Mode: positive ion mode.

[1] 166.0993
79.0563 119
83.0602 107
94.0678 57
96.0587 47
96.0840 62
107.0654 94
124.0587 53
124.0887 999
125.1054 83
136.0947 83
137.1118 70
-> Best ion formula, uncertain: C8H12N3O+. A better scan would help confirm this. Retention time: 368 s.

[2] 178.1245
91.0549 999 C7H7+ (C4H9NO lost)
95.0519 162
109.0779 114
119.0525 232
120.0569 333
123.0675 123
162.0852 162
164.9117 153
178.1210 219 C11H16NO+ precursor
-> Best ion formula, uncertain: C11H16NO+. A better scan would help confirm this. Estimated probability 0.85. Retention time: 357 s.
Ranked candidates for C11H16NO [M]+: (2-formylphenyl)methyl-trimethylazanium, C[N+](C)(C)Cc1ccccc1C=O (0.27); (4-formylphenyl)methyl-trimethylazanium, C[N+](C)(C)Cc1ccc(C=O)cc1 (0.18); trimethyl-(2-oxo-1-phenylethyl)azanium, C[N+](C)(C)C(C=O)c1ccccc1 (0.04); trimethyl(phenacyl)azanium, C[N+](C)(C)CC(=O)c1ccccc1 (0.04); something else (0.47)

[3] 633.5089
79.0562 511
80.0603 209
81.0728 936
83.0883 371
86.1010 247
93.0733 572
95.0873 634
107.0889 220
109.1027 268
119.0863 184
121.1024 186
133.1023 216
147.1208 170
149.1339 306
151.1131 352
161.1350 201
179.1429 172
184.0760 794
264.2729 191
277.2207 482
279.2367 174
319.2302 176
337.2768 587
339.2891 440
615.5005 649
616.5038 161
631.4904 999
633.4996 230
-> Mass differences fit H2O to 615.5005. Low-mass fragments fit 151.1131 C10H15O+, 149.1339 C11H17+, 121.1024 C9H13+, 119.0863 C9H11+, 109.1027 C8H13+, 95.0873 C7H11+. No formula scored well. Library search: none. Retention time: 341 s.

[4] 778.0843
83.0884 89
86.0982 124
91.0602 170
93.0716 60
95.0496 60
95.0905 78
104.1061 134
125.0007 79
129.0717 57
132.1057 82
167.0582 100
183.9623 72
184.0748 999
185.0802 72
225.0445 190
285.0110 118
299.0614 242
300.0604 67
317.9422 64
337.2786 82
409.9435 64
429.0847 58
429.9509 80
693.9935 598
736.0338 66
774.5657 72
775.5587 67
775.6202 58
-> Low-mass fragments fit 104.1061 C5H14NO+, 93.0716 C7H9+. No formula scored well. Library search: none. Retention time: 368 s.

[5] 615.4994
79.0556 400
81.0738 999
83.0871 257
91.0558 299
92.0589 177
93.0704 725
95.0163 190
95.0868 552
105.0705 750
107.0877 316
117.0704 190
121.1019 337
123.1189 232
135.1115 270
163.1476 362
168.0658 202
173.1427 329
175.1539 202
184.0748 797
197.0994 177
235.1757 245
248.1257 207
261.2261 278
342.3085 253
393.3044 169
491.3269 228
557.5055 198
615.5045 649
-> Low-mass fragments fit 135.1115 C5H15N2O2+, 121.1019 C9H13+, 117.0704 C9H9+, 105.0705 C8H9+, 95.0868 C7H11+, 93.0704 C7H9+, 83.0871 C6H11+, 79.0556 C6H7+. No formula scored well. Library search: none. Retention time: 343 s.

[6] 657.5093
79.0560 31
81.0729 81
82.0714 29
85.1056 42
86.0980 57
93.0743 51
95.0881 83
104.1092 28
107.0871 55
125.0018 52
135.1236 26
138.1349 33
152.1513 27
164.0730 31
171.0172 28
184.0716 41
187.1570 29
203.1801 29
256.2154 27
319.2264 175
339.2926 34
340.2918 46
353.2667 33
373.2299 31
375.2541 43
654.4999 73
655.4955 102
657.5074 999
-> Low-mass fragments fit 107.0871 C8H11+, 86.0980 C5H12N+, 79.0560 C6H7+. No formula scored well. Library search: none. Retention time: 362 s.

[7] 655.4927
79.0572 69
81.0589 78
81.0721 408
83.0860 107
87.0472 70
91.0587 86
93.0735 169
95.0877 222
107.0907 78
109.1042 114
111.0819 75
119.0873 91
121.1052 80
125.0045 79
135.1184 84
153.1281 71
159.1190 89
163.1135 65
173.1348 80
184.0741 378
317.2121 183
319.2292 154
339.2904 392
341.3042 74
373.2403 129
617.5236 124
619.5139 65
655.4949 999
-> Mass differences fit HCl to 619.5139. Low-mass fragments fit 135.1184 C10H15+, 111.0819 C7H11O+, 83.0860 C6H11+. No formula scored well. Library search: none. Retention time: 354 s.

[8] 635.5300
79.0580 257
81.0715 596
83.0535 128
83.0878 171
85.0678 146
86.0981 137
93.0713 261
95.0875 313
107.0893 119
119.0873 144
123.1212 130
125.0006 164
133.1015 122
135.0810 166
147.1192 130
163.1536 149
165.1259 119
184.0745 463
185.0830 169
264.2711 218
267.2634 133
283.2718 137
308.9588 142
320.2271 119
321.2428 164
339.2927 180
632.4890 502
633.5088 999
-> Low-mass fragments fit 133.1015 C10H13+, 93.0713 C7H9+, 86.0981 C5H12N+, 81.0715 C6H9+. No formula scored well. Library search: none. Retention time: 367 s.

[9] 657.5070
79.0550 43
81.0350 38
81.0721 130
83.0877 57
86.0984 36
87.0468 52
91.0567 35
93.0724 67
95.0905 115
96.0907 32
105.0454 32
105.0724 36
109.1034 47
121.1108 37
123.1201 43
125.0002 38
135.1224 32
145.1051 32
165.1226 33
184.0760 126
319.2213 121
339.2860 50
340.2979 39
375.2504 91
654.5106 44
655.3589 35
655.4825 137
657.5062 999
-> Low-mass fragments fit 81.0350 C5H5O+, 79.0550 C6H7+. No formula scored well. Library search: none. Retention time: 360 s.

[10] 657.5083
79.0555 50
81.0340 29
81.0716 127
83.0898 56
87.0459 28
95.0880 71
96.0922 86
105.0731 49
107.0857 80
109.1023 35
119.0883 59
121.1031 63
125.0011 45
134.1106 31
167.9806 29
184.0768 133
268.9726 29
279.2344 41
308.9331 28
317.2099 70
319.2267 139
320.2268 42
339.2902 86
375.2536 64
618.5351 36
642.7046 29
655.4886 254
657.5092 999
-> Low-mass fragments fit 109.1023 C8H13+, 81.0716 C6H9+, 79.0555 C6H7+. No formula scored well. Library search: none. Retention time: 359 s.

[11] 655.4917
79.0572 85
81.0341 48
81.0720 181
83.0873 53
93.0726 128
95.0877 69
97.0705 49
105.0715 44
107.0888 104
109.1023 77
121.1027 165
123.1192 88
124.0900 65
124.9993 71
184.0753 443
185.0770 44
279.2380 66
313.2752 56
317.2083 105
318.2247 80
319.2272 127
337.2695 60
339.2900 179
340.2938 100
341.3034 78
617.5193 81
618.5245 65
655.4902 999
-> Low-mass fragments fit 121.1027 C9H13+, 109.1023 C8H13+, 83.0873 C6H11+. No formula scored well. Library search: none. Retention time: 353 s.

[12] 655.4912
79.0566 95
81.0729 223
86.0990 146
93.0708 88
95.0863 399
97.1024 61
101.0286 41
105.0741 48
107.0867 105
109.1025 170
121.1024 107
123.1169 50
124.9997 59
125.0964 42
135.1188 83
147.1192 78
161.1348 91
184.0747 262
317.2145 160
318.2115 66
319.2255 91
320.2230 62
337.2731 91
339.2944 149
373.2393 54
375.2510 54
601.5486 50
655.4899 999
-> Low-mass fragments fit 121.1024 C9H13+, 109.1025 C8H13+, 107.0867 C8H11+, 97.1024 C7H13+, 95.0863 C7H11+, 93.0708 C7H9+. No formula scored well. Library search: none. Retention time: 352 s.

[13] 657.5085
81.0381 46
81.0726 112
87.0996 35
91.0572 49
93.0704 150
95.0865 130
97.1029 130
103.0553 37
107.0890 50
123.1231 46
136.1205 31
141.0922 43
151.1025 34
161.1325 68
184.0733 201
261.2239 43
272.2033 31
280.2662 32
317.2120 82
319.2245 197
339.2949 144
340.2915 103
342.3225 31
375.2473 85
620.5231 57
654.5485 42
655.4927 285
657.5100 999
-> Low-mass fragments fit 97.1029 C7H13+, 95.0865 C7H11+, 93.0704 C7H9+. No formula scored well. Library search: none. Retention time: 358 s.

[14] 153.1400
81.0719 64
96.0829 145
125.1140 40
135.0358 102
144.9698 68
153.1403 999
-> Ion formula C9H17N2+; adduct and structure open. A better scan would help confirm this. Retention time: 344 s.

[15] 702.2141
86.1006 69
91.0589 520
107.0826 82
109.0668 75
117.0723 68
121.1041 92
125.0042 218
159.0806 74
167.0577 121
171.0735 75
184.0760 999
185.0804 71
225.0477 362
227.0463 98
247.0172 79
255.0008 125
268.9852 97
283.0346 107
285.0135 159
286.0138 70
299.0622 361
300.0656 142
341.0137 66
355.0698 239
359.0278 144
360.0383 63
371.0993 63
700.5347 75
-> Reads as siloxane background ion. A better scan would help confirm this. Estimated probability 0.93. Retention time: 340 s.

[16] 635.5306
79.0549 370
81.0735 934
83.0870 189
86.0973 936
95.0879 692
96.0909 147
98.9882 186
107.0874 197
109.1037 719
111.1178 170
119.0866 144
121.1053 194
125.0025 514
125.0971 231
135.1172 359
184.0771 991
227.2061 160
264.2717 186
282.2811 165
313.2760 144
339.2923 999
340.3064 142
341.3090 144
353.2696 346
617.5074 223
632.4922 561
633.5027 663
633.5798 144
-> Low-mass fragments fit 135.1172 C10H15+, 111.1178 C8H15+, 86.0973 C5H12N+, 83.0870 C6H11+, 79.0549 C6H7+. Possible markers: 86.0973 (leucine or isoleucine immonium). No formula scored well. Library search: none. Retention time: 361 s.

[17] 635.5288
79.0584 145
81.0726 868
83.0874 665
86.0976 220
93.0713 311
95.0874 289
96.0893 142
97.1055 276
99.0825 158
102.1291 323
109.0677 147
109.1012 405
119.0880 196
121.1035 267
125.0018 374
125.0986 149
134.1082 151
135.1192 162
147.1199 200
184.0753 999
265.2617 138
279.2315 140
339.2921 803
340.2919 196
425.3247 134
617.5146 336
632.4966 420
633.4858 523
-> Mass differences fit H2O to 617.5146. Low-mass fragments fit 102.1291 C6H16N+, 93.0713 C7H9+, 86.0976 C5H12N+. No formula scored well. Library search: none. Retention time: 362 s.

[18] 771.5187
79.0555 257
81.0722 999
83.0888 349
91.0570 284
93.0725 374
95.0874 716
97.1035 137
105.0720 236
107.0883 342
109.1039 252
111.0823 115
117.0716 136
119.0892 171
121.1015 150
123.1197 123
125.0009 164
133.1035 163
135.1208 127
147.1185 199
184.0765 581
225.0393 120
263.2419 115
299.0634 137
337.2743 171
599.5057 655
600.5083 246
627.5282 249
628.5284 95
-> Low-mass fragments fit 121.1015 C9H13+, 79.0555 C6H7+. No formula scored well. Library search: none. Retention time: 364 s.

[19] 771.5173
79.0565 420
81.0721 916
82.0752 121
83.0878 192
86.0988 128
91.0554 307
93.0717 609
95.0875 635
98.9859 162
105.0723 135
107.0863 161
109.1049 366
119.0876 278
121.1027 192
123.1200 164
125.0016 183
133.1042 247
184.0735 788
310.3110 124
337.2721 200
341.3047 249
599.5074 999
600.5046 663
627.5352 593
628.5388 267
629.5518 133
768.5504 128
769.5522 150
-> Low-mass fragments fit 121.1027 C9H13+, 107.0863 C8H11+. No formula scored well. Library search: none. Retention time: 360 s.

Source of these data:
The study covers: Mus musculus, Trypanosoma cruzi
Acquired on: maXis
Title: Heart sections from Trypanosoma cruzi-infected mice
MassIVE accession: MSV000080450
